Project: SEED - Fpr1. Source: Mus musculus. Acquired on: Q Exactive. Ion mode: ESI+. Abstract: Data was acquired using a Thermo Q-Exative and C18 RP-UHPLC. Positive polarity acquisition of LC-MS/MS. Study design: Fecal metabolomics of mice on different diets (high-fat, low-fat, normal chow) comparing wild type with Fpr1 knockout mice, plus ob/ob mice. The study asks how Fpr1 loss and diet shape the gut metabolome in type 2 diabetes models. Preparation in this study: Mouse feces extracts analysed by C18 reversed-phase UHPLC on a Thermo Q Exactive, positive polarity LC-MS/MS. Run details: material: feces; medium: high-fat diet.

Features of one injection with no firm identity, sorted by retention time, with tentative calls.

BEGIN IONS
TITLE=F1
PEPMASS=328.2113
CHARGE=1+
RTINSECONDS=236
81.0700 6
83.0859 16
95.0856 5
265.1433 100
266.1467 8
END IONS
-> Tentative composition C17H30NO5+. This spectrum alone may not be enough to confirm it.
Peak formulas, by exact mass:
265.1433: C15H21O4+ (loss of C2H9NO)
95.0856: C7H11+
83.0859: C6H11+
81.0700: C6H9+

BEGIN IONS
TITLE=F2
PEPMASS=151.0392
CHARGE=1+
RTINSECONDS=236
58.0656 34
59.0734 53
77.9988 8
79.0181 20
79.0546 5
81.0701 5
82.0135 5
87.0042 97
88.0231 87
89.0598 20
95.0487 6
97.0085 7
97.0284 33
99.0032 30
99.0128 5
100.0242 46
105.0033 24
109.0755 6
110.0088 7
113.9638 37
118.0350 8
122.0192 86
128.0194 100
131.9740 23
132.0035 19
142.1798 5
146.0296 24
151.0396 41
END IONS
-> Ion formula C8H7O3+; adduct and structure open. Possibly formed in the source. Much of the strong signal is not assigned to this ion.

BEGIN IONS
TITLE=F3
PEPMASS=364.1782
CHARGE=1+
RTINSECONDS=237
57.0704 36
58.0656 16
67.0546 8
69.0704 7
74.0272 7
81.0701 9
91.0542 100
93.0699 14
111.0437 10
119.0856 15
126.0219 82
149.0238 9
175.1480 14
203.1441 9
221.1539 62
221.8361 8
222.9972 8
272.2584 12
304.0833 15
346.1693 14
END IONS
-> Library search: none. Candidate ion formulas, none certain: C16H30NO6S+ (score 0.30, explains 78%); C18H27N3O3P+ (score 0.15, explains 77%). By mass alone: 119.0856 C9H11+, 111.0437 C6H7O2+, 93.0699 C7H9+, 91.0542 C7H7+, 81.0701 C6H9+, 69.0704 C5H9+, 67.0546 C5H7+, 58.0656 C3H8N+, 57.0704 C4H9+. Often a marker: 91.0542 (benzyl or tropylium); isomers are possible.
